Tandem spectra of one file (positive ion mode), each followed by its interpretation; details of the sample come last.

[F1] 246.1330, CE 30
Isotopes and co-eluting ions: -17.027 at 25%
169.0870, 100% C9H13O3+ (C2H7NO2 lost) / 58.0660, 45% C3H8N+ / 109.0658, 43% C7H9O+ / 71.0199, 25% / 183.1028, 23% C10H15O3+ (CH5NO2 lost) / 86.0971, 22% C5H12N+ / 211.0961, 17% / 100.0761, 17% C5H10NO+ / 203.1535, 16% / 101.0604, 15% C5H9O2+
Which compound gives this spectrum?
Ion formula probably C11H20NO5+. Estimated probability 0.80. tR 447 s.

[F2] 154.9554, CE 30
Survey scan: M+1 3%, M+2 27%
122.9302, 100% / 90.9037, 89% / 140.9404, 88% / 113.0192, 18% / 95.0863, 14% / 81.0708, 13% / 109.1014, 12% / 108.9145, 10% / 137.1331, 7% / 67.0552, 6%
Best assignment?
Neutral losses: CH4O to 122.9302, C2H6O to 108.9145. No confident formula. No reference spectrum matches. tR 418 s.

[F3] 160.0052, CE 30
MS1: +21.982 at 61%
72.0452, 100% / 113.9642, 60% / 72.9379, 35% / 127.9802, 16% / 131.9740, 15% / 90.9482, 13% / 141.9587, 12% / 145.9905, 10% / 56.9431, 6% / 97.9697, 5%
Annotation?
Reads as inorganic or metal-containing ion. Estimated probability 0.80. tR 443 s.

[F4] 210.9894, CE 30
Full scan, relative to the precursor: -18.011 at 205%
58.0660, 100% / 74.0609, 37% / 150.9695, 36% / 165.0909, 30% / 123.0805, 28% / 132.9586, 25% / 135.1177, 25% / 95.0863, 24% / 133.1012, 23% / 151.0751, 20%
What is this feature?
Neutral losses: C2H4O2 to 150.9695. No confident formula. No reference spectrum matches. tR 420 s.

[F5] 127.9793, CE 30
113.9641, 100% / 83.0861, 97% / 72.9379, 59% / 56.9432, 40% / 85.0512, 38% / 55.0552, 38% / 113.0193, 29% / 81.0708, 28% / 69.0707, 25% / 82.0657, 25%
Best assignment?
Probably not a sample metabolite as such: iron adduct ion, FeC3H6NO+. Estimated probability 0.94. tR 465 s.

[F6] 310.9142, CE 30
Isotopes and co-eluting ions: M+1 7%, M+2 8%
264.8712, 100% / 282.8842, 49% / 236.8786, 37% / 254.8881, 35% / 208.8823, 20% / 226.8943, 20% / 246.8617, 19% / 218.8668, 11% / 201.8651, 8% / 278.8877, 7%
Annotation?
Reads as inorganic or metal-containing ion. Estimated probability 0.80. tR 469 s.

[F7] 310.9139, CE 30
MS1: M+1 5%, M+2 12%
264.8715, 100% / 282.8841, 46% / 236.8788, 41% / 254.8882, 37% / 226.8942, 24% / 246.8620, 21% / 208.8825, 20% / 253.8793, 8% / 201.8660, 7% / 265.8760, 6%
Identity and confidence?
Reads as inorganic or metal-containing ion. Estimated probability 0.80. tR 447 s.

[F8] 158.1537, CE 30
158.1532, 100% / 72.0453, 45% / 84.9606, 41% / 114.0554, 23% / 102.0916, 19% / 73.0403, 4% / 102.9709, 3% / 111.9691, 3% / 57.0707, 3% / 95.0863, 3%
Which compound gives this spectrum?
C9H20NO+; most likely C9H19NO as [M+H]+. No structure assigned. tR 475 s.

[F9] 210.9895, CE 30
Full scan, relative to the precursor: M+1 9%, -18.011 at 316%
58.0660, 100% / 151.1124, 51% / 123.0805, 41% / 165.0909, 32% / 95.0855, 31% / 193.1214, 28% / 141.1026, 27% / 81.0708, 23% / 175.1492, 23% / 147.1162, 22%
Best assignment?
No confident formula. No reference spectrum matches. tR 451 s.

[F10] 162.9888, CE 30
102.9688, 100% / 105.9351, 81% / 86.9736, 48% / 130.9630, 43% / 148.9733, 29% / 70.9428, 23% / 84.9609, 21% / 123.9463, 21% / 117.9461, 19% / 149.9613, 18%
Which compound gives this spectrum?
Reads as inorganic or metal-containing ion. Estimated probability 0.80. tR 462 s.

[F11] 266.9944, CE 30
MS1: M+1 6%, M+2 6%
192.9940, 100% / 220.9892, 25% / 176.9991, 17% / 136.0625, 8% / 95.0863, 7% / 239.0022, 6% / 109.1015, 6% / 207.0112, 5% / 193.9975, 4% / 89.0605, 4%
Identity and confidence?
No confident formula. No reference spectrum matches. tR 466 s.

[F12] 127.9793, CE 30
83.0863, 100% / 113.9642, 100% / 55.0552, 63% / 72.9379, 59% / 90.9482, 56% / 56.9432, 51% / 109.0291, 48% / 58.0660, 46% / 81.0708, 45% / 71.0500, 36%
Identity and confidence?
Probably not a sample metabolite as such: iron adduct ion, FeC3H6NO+. A better scan would help confirm this. Estimated probability 0.92. tR 422 s.

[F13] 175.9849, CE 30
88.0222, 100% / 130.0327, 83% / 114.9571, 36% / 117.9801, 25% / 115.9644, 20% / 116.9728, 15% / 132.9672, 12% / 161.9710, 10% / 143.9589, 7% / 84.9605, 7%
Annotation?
Neutral losses: C2H4O2 to 115.9644. No confident formula. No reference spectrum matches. tR 439 s.

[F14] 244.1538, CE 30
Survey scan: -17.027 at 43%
229.9287, 100% / 121.1012, 98% C9H13+ / 167.1063, 97% / 58.0660, 89% / 123.0805, 69% C8H11O+ / 74.0971, 53% / 95.0863, 51% C7H11+ / 197.9391, 41% / 57.0705, 39% C4H9+ / 149.0958, 39% C10H13O+ (C2H9NO3 lost)
What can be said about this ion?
Ion formula C12H22NO4+; adduct and structure open. Estimated probability 1.00. tR 449 s.

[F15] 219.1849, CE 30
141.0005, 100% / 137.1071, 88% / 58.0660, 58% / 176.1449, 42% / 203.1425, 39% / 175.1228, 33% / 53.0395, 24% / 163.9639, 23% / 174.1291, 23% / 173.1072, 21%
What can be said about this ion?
Neutral losses: C2H7N to 174.1291. No confident formula. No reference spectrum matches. tR 464 s.

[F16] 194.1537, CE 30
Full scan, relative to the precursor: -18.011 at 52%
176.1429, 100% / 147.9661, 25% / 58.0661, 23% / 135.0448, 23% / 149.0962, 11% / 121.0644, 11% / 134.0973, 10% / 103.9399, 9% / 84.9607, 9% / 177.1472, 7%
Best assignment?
C12H20NO+; most likely C12H19NO as [M+H]+. No structure assigned. tR 461 s.

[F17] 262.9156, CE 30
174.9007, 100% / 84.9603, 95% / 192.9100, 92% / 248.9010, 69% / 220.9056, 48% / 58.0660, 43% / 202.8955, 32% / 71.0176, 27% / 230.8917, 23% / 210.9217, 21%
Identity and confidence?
Reads as inorganic or metal-containing ion. Estimated probability 0.80. The spectrum may be mixed. tR 464 s.

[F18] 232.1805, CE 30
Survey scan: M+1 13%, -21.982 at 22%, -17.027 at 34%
232.1814, 100% C14H22N3+ (precursor) / 189.1400, 12% C12H17N2+ (C2H5N lost) / 58.0663, 6% C3H8N+ / 174.1273, 5% / 187.1227, 2% / 115.0754, 2% / 169.0851, 2% / 188.1417, 1% / 214.1810, 1% / 97.0646, 1%
Identity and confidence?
Ion formula probably C14H22N3+. This spectrum alone may not be enough to confirm it. Estimated probability 0.67. tR 422 s.

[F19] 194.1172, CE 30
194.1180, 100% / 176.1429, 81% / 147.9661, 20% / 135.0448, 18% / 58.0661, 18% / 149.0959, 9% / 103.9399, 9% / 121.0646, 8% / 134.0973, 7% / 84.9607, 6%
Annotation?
Ion formula probably C11H16NO2+. Another ion of the same compound would help confirm this. tR 455 s.

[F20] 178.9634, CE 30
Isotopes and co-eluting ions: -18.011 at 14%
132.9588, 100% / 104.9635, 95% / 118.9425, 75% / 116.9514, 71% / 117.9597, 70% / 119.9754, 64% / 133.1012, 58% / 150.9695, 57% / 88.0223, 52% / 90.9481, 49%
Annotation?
Reads as inorganic or metal-containing ion. Estimated probability 0.80. tR 466 s.

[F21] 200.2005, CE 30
200.2007, 100% C12H26NO+ (precursor) / 182.1899, 73% / 74.0972, 34% C4H12N+ / 69.0708, 18% C5H9+ / 111.1180, 13% C8H15+ (C4H11NO lost) / 100.0758, 10% C5H10NO+ / 95.0863, 9% C7H11+ / 58.0660, 8% C3H8N+ / 137.1331, 8% C10H17+ (C2H9NO lost) / 123.1167, 8% C9H15+ (C3H11NO lost)
Which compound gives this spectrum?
Ion formula C12H26NO+; adduct and structure open. Estimated probability 1.00. tR 420 s.

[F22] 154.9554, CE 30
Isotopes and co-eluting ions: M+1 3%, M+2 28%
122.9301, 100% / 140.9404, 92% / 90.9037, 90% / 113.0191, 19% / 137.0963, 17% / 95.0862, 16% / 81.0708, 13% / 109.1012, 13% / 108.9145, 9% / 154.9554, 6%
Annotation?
Neutral losses: CH4O to 122.9301. No confident formula. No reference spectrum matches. tR 464 s.

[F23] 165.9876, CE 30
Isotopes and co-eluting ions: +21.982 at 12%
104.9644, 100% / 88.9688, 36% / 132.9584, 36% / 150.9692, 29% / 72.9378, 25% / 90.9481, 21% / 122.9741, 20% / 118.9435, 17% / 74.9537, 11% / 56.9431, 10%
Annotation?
Reads as inorganic or metal-containing ion. Estimated probability 0.80. tR 425 s.

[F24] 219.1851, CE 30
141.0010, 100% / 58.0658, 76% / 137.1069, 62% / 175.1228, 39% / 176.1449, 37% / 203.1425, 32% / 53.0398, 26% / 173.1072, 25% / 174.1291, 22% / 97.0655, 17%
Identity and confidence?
Neutral losses: C2H7N to 174.1291. Low-mass fragments fit 58.0658 C3H8N+. No confident formula. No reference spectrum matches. tR 436 s.

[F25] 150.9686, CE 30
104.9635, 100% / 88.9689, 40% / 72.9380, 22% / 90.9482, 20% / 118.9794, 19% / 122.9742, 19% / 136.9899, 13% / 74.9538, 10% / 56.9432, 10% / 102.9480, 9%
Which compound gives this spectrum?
Reads as inorganic or metal-containing ion. Estimated probability 0.80. tR 474 s.

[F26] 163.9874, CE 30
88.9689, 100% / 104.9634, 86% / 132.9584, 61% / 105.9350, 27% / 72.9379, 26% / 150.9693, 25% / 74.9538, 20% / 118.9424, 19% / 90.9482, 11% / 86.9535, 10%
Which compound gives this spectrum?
Reads as inorganic or metal-containing ion. Estimated probability 0.80. tR 455 s.

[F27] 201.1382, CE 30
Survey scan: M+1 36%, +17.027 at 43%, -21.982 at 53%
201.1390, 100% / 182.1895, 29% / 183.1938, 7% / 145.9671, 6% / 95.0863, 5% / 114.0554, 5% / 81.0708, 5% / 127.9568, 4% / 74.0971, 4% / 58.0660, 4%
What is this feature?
Low-mass fragments fit 95.0863 C7H11+, 74.0971 C4H12N+. No confident formula. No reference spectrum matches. tR 427 s.

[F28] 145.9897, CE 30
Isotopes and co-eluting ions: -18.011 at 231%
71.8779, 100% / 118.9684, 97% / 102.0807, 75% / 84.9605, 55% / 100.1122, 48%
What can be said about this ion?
Reads as inorganic or metal-containing ion. Estimated probability 0.65. tR 445 s.

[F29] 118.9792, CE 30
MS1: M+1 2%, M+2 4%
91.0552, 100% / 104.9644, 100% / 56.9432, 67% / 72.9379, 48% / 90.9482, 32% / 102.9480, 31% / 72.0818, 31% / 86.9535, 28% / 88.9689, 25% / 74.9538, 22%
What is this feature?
Reads as inorganic or metal-containing ion. Estimated probability 0.80. tR 424 s.

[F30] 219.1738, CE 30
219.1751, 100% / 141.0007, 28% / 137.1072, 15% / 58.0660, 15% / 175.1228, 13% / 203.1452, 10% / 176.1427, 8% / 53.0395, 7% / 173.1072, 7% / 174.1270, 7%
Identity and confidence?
Ion formula probably C15H23O+. tR 459 s.

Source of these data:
Source: Homo sapiens
MS platform: Agilent 6545 QTOF
Preparation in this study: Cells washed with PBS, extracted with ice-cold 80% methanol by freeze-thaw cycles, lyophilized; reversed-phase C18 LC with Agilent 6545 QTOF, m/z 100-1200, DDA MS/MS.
Run details: strain: MDA-MB-231; material: breast cancer cells; genotype: control (empty vector); extract: 80% methanol; chromatography: Reversed phase; Agilent InfityLab Poroshell 120 SB-C18 (100 x 2.1mm, 2.7um)
Study: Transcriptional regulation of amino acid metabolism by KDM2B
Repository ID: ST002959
